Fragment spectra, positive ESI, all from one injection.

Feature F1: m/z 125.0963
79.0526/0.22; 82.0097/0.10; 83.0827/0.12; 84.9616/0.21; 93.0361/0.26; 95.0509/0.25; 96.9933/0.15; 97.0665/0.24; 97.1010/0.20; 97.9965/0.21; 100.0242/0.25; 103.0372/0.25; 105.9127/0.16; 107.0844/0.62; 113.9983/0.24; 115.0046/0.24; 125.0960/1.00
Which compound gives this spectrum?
Best ion formula, uncertain: C8H13O+. Elutes at 1.1 min.

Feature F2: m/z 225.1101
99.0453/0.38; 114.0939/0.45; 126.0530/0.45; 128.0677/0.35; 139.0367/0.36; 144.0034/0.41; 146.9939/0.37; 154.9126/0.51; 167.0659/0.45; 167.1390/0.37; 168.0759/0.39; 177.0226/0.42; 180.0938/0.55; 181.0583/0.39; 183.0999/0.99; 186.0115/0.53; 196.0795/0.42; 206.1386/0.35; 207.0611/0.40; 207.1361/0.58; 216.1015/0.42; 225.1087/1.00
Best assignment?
Best ion formula, uncertain: C10H18NaO4+. This spectrum alone may not be enough to confirm it. Some main peaks are unassigned, so the spectrum may be mixed. Elutes at 1.1 min.

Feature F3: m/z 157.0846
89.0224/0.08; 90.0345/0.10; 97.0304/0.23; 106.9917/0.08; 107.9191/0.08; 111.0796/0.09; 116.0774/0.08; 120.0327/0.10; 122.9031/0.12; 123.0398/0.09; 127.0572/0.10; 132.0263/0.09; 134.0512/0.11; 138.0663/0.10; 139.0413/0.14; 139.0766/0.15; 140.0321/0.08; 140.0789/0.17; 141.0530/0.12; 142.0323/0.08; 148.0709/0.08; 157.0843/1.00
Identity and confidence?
Best ion formula, uncertain: C6H14NaO3+. Another ion of the same compound would help confirm this. Elutes at 0.8 min.

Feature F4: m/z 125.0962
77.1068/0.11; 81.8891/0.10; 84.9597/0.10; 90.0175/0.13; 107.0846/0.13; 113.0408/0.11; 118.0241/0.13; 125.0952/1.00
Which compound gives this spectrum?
Best ion formula, uncertain: C8H13O+. Elutes at 1.1 min.

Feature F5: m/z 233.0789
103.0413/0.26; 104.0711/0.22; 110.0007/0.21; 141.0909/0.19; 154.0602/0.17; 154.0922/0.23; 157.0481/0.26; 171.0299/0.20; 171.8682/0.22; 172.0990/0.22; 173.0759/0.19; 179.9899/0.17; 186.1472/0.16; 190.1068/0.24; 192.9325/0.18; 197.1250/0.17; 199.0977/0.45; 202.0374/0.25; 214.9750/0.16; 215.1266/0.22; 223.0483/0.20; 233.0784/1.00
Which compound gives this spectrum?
Best ion formula, uncertain: C11H14NaO4+. Another ion of the same compound would help confirm this. Some main peaks are unassigned, so the spectrum may be mixed. Elutes at 0.9 min.

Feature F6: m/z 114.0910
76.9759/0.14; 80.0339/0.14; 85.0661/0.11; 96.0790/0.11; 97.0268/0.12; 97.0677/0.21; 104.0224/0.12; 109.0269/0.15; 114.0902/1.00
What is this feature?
The ion is C6H12NO+. A better scan would help confirm this. Elutes at 0.9 min.

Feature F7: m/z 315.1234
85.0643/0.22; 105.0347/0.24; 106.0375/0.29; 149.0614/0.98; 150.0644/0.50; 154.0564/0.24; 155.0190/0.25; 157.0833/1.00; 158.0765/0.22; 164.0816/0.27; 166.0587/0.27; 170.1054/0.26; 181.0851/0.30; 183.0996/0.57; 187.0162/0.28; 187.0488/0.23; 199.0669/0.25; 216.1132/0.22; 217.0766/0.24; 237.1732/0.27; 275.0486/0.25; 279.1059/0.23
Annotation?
Best ion formula, uncertain: C18H19O5+. A better scan would help confirm this. Some main peaks are unassigned, so the spectrum may be mixed. Elutes at 1.1 min.

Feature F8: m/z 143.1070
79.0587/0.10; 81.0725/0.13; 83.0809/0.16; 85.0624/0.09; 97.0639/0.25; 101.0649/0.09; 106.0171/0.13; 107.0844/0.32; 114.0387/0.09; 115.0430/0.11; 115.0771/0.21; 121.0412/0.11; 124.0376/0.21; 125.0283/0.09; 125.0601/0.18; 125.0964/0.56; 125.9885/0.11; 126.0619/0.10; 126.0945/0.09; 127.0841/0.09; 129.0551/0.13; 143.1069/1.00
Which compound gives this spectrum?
The ion is C8H15O2+. Elutes at 0.9 min.

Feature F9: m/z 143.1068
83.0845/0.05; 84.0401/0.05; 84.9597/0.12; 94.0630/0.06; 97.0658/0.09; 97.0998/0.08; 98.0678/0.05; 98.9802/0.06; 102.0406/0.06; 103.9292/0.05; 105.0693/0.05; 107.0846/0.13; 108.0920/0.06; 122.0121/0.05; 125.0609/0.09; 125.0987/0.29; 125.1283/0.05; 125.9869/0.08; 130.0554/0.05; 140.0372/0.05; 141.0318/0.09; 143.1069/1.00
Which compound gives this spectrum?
The ion is C8H15O2+. Elutes at 1.0 min.

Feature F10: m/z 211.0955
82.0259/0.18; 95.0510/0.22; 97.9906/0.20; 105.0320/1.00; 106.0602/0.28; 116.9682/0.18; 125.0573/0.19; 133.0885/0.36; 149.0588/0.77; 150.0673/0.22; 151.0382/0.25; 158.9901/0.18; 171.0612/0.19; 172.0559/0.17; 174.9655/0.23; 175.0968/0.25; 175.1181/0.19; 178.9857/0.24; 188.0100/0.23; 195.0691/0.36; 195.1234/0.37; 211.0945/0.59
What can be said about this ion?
Best ion formula, uncertain: C11H15O4+. A better scan would help confirm this. Some main peaks are unassigned, so the spectrum may be mixed. Elutes at 0.9 min.

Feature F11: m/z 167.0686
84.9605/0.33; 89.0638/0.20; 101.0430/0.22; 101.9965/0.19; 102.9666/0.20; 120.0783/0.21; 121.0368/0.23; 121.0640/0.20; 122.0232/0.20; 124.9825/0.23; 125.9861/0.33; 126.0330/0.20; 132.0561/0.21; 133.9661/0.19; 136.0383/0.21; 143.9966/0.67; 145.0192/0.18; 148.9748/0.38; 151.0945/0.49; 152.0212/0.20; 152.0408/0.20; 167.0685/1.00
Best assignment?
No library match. No confident formula. Mass differences fit CH2O2 to 121.0640. Elutes at 0.9 min.

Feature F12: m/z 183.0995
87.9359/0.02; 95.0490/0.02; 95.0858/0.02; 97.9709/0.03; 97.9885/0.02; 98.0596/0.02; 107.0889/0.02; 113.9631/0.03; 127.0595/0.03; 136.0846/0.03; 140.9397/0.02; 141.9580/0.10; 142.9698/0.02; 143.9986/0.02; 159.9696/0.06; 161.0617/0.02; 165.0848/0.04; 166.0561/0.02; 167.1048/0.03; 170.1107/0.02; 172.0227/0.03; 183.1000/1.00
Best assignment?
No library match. No confident formula. Elutes at 1.0 min.

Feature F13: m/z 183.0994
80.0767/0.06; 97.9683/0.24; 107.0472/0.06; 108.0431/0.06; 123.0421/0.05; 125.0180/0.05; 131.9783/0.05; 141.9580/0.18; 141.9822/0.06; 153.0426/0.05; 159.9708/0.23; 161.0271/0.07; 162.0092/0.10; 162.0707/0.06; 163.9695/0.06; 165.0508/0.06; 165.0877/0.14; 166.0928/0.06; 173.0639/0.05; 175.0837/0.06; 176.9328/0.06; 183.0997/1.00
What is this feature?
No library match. No confident formula. Mass differences fit H2O to 165.0877. Elutes at 0.9 min.

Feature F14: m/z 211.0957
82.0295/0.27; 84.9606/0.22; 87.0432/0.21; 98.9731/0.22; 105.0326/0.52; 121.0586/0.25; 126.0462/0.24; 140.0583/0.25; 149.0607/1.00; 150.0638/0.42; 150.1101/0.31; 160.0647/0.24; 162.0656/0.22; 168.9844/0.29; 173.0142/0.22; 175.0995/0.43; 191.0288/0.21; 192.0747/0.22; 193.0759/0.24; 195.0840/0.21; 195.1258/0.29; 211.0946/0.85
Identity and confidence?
The ion is C11H15O4+. A better scan would help confirm this. Some main peaks are unassigned, so the spectrum may be mixed. Elutes at 0.9 min.

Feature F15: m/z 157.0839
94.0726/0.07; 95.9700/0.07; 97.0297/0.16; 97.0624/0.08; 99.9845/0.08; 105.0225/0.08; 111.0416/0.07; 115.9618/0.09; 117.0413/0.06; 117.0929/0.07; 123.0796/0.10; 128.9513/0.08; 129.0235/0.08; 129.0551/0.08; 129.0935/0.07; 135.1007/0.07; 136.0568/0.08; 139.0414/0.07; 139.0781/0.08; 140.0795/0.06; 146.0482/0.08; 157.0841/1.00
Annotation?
Best ion formula, uncertain: C6H14NaO3+. Another ion of the same compound would help confirm this. Elutes at 0.8 min.

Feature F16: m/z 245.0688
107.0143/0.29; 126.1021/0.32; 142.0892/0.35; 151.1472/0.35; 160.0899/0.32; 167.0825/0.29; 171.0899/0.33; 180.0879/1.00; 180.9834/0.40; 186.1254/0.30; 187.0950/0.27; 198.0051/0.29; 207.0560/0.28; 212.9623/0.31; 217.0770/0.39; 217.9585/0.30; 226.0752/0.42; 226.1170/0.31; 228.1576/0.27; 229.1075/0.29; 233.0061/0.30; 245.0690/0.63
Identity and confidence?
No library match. No confident formula. Elutes at 1.1 min.

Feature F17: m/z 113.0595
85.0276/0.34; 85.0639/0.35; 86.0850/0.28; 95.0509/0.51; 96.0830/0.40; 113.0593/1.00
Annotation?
C6H9O2+; most likely C6H8O2 as [M+H]+. No structure assigned. Elutes at 0.8 min.

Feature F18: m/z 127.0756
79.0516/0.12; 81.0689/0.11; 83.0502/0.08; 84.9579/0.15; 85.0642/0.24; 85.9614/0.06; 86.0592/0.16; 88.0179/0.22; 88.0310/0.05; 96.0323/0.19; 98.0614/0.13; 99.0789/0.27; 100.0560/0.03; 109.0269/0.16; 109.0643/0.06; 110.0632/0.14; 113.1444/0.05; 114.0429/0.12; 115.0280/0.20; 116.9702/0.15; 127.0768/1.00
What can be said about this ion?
C7H11O2+; most likely C7H10O2 as [M+H]+. No structure assigned. Elutes at 0.9 min.

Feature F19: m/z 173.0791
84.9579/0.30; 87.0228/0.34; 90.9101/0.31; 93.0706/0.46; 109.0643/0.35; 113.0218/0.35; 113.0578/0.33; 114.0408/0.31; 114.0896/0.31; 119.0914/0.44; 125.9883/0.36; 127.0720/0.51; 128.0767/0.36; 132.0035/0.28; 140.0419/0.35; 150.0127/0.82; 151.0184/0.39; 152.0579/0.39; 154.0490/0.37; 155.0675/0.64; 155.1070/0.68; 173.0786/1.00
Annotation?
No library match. No confident formula. Mass differences fit H2O to 155.0675, C2H4O2 to 113.0578. Elutes at 0.9 min.

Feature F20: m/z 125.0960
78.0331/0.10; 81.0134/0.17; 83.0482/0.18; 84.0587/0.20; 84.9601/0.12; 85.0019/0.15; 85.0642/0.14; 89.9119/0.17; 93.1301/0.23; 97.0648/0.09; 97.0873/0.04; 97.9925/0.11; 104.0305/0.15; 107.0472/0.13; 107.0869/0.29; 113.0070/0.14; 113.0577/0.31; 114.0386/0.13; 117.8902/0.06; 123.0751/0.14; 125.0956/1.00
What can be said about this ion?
C8H13O+; most likely C8H12O as [M+H]+. No structure assigned. Elutes at 1.1 min.

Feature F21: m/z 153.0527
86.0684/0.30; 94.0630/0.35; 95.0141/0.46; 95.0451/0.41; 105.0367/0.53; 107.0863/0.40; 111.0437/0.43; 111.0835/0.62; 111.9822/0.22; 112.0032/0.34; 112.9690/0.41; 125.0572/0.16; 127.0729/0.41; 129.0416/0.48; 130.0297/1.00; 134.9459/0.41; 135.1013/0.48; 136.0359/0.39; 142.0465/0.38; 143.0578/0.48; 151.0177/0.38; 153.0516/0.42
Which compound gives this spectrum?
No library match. No confident formula. Mass differences fit CO to 125.0572. Elutes at 1.2 min.

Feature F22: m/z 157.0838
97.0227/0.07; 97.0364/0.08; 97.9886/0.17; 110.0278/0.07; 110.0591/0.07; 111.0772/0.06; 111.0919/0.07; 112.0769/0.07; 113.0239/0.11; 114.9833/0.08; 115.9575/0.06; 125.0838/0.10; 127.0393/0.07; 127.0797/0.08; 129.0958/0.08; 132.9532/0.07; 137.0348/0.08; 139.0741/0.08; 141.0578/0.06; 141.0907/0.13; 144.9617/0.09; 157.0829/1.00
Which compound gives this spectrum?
The ion is C6H14NaO3+. Another ion of the same compound would help confirm this. Elutes at 0.8 min.

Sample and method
Sample origin: Homo sapiens
Instrument: maXis (Bruker Daltonics maXis series)
Study design: Human stool samples were profiled to compare high and low biomass swab and extraction approaches by LC-MS/MS. Runs include a dilution series of a stool sample and plate-based swab extractions.
Preparation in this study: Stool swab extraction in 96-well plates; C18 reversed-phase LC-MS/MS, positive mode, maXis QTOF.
Run details: material: human stool
Project: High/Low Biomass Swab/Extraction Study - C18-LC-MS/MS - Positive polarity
